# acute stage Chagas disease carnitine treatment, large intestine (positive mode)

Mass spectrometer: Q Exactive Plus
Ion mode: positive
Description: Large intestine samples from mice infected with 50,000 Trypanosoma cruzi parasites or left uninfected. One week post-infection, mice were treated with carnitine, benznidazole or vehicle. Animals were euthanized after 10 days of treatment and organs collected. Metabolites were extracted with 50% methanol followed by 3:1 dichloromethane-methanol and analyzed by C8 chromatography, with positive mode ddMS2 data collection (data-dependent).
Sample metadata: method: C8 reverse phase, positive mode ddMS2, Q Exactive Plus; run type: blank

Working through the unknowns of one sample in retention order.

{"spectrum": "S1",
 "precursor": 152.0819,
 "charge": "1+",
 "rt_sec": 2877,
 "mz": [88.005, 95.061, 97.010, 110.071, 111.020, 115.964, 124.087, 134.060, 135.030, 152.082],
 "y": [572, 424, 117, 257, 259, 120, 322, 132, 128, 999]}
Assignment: Best ion formula, uncertain: C7H10N3O+.

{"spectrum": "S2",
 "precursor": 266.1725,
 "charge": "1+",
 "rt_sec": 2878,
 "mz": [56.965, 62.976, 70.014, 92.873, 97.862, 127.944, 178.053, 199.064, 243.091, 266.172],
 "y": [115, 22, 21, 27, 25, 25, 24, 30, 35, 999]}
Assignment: Composition C13H25NNaO3+; not identified further. This ion alone may not settle the call.

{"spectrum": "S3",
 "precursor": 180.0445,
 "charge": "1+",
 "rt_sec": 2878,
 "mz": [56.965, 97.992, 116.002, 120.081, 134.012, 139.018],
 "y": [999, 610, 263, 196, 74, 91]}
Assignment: Reads as calcium adduct ion (CaC6H10N3O+).

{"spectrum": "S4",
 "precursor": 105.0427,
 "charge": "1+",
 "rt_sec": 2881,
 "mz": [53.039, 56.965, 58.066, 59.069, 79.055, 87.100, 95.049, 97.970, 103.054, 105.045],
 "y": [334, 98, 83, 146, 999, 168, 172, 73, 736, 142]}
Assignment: No formula scored well. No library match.

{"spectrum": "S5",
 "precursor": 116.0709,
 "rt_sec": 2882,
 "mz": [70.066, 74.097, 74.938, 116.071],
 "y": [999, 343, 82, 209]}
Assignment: [M+H]+ of C5H9NO2; probably Proline, O=C(O)C1CCCN1 or a near isomer. Likely class: Carboxylic acids and derivatives.
Structure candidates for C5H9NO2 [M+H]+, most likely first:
  Proline, O=C(O)C1CCCN1 (50%)
  2-(prop-1-enylamino)acetic acid, CC=CNCC(=O)O (3%)
  something else (47%)
Peak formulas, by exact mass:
  m/z 70.066 C4H8N+
  m/z 116.071 precursor

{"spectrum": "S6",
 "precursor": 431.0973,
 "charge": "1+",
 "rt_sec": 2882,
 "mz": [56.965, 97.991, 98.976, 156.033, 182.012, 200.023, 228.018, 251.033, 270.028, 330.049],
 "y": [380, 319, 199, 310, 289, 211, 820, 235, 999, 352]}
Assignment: Reads as calcium adduct ion (CaC15H23N2O10+).

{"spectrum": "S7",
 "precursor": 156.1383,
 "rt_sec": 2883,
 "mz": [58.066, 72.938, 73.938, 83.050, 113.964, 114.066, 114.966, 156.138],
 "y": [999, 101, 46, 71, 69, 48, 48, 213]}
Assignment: Likely Triacetonamine, CC1(C)CC(=O)CC(C)(C)N1 (C9H17NO, [M+H]+). Likely class: Piperidines.
Structure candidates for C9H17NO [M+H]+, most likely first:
  Triacetonamine, CC1(C)CC(=O)CC(C)(C)N1 (88%)
  something else (12%)
Peak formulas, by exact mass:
  m/z 58.066 C3H8N+
  m/z 83.050 C5H7O+
  m/z 156.138 precursor

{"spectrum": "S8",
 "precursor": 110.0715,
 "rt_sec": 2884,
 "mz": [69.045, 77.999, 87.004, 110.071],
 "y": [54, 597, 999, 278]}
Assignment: Best ion formula, uncertain: C5H8N3+. A better scan would help confirm this. Much of the strong signal is not assigned to this ion.

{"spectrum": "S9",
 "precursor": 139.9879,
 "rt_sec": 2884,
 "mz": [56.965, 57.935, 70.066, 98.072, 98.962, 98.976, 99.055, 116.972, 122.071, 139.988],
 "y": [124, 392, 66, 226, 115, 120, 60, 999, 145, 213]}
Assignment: No formula scored well. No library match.

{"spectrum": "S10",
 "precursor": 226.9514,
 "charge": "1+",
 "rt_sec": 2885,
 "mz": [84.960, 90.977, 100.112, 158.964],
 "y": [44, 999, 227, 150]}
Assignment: Reads as salt cluster ion (C3H3O6Na4+).

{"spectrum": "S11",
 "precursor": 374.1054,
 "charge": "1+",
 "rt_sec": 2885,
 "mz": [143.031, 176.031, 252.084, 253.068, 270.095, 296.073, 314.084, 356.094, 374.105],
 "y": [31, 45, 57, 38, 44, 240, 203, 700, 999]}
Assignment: Ion C13H21NNaO10+, likely [M+Na]+ of C13H21NO10; structure open.

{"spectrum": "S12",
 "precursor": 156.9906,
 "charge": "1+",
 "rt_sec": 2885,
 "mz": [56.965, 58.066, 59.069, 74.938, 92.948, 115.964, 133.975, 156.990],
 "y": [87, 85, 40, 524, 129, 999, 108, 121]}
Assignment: Likely inorganic or metal-containing ion.

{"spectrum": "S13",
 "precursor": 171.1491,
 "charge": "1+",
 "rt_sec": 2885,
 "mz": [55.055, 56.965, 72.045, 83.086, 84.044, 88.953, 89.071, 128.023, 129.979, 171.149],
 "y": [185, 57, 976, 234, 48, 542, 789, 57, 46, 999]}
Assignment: Tentatively 3-Cyclohexyl-1,1-dimethylurea, CN(C)C(=O)NC1CCCCC1 (C9H18N2O, [M+H]+).
Structure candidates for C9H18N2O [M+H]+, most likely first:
  3-Cyclohexyl-1,1-dimethylurea, CN(C)C(=O)NC1CCCCC1 (56%)
  something else (44%)
Peak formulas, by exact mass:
  m/z 55.055 C4H7+
  m/z 72.045 C3H6NO+
  m/z 83.086 C6H11+
  m/z 84.044 C4H6NO+
  m/z 89.071 C3H9N2O+
  m/z 171.149 precursor

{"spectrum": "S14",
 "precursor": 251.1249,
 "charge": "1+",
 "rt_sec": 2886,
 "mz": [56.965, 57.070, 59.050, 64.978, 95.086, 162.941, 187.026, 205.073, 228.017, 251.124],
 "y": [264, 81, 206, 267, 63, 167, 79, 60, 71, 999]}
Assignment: Small ions: 95.086 C7H11+. No formula scored well. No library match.

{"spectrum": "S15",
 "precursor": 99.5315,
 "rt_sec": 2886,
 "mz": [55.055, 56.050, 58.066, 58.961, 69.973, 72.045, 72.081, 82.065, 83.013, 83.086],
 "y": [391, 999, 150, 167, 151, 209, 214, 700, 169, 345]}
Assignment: No formula scored well. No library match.

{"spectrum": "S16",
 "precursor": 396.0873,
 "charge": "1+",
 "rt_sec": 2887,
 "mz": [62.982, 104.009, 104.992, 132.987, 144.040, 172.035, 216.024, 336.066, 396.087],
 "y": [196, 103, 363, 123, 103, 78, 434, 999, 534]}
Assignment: Losses from the precursor: C2H4O2 to 336.066, C6H12O6 to 216.024. Formula candidates: C14H23NO8PS+, score 0.08. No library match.

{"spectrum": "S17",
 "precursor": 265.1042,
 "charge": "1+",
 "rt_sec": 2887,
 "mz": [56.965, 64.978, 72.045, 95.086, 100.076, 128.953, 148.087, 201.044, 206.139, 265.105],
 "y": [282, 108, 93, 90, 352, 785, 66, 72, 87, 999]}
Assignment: Small ions: 148.087 C8H10N3+, 100.076 C5H10NO+, 95.086 C7H11+, 72.045 C3H6NO+. No formula scored well. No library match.

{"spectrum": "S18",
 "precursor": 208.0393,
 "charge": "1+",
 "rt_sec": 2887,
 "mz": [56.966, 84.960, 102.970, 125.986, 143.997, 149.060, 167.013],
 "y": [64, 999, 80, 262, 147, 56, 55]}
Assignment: Likely inorganic or metal-containing ion.

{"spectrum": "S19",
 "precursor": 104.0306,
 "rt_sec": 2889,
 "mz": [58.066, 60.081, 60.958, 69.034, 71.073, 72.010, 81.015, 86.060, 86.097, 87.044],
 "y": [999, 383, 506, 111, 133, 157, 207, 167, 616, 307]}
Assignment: No formula scored well. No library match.

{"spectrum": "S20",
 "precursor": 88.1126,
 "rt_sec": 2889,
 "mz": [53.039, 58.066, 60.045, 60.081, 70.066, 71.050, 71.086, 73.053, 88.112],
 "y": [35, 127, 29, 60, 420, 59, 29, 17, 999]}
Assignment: Ion C5H14N+, likely [M+H]+ of C5H13N; structure open.

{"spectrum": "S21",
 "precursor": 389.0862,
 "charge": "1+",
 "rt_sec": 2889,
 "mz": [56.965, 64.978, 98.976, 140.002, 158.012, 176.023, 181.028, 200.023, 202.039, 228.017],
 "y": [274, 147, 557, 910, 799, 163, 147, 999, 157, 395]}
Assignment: Reads as calcium adduct ion (CaC13H21N2O9+).

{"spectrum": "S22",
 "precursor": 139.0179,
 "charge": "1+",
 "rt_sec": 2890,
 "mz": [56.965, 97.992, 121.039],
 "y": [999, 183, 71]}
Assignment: Reads as calcium adduct ion (CaC4H7N2O+). A better scan would help confirm this.

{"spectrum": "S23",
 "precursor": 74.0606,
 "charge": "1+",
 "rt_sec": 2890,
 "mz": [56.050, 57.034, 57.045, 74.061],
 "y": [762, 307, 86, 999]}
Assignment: Best ion formula, uncertain: C3H8NO+.
Structure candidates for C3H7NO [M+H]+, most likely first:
  2-aminoprop-2-en-1-ol, C=C(N)CO (15%)
  N-Methylacetamide, CNC(C)=O (11%)
  Propanamide, CCC(N)=O (9%)
  3-aminoprop-2-en-1-ol, NC=CCO (8%)
  Aminoacetone, CC(=O)CN (7%)
  something else (50%)
Peak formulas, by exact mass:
  m/z 56.050 C3H6N+
  m/z 57.034 C3H5O+
  m/z 74.061 precursor

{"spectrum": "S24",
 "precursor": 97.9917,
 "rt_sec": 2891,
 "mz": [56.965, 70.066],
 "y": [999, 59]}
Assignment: Likely inorganic or metal-containing ion.

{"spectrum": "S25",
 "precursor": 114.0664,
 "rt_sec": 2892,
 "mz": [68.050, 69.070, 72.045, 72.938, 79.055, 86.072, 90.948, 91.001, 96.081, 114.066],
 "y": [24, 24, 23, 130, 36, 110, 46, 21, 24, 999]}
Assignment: Composition C4H8N3O+; not identified further.

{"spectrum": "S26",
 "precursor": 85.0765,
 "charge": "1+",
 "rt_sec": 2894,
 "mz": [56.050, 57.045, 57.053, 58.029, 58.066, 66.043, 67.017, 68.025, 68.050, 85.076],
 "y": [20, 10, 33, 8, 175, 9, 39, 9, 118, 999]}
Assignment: Losses from the precursor: NH3 to 68.050, HCN to 58.066. Small ions: 57.045 C2H5N2+. No formula scored well. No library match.

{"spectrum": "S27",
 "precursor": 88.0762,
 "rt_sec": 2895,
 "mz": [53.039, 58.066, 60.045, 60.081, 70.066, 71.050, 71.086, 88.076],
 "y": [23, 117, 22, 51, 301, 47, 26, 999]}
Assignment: Ion C4H10NO+, likely [M+H]+ of C4H9NO; structure open.
Structure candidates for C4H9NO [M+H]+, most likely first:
  2-methylazetidin-2-ol, CC1(O)CCN1 (7%)
  3-aminobut-3-en-2-ol, C=C(N)C(C)O (5%)
  1-imino-2-methylpropan-2-ol, CC(C)(O)C=N (3%)
  something else (85%)
Peak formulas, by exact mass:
  m/z 53.039 C4H5+
  m/z 58.066 C3H8N+
  m/z 60.045 C2H6NO+
  m/z 60.081 C3H10N+
  m/z 70.066 C4H8N+
  m/z 71.050 C4H7O+
  m/z 88.076 precursor

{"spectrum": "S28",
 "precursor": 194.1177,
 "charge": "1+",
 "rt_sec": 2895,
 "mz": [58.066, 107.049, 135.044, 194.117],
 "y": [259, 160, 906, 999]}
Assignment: Tentatively (4-carboxyphenyl)methyl-trimethylazanium, C[N+](C)(C)Cc1ccc(C(=O)O)cc1 (C11H16NO2, [M]+).
Structure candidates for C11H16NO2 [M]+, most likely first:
  (4-carboxyphenyl)methyl-trimethylazanium, C[N+](C)(C)Cc1ccc(C(=O)O)cc1 (58%)
  (3-carboxyphenyl)methyl-trimethylazanium, C[N+](C)(C)Cc1cccc(C(=O)O)c1 (6%)
  something else (36%)
Peak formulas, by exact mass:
  m/z 58.066 C3H8N+
  m/z 107.049 C7H7O+
  m/z 135.044 C8H7O2+
  m/z 194.117 precursor

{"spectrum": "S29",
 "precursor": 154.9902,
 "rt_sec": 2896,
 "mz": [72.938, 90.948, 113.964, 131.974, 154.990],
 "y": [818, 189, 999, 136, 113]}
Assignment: Likely inorganic or metal-containing ion.

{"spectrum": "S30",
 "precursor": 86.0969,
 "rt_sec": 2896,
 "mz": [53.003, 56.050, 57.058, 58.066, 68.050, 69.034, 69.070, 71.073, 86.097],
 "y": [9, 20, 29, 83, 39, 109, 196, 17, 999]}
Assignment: Losses from the precursor: NH3 to 69.070, C2H4 to 58.066. No formula scored well. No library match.

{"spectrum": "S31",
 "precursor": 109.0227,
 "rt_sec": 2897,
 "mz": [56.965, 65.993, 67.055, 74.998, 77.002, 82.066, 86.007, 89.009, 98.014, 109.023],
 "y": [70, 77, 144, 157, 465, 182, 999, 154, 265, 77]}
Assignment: No formula scored well. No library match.

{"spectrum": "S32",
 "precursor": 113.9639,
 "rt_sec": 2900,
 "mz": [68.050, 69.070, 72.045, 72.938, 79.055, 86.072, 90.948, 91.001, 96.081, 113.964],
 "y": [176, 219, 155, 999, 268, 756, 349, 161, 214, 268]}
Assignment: Reads as iron adduct ion (FeC2H4NO+).

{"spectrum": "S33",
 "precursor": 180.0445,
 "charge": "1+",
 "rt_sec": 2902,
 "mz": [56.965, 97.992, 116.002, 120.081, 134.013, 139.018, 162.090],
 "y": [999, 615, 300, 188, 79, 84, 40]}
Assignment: Reads as calcium adduct ion (CaC6H10N3O+).

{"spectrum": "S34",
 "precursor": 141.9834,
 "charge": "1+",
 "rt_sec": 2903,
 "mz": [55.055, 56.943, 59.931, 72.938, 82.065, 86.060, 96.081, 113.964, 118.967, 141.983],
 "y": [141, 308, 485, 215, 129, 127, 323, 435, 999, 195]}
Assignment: No formula scored well. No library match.
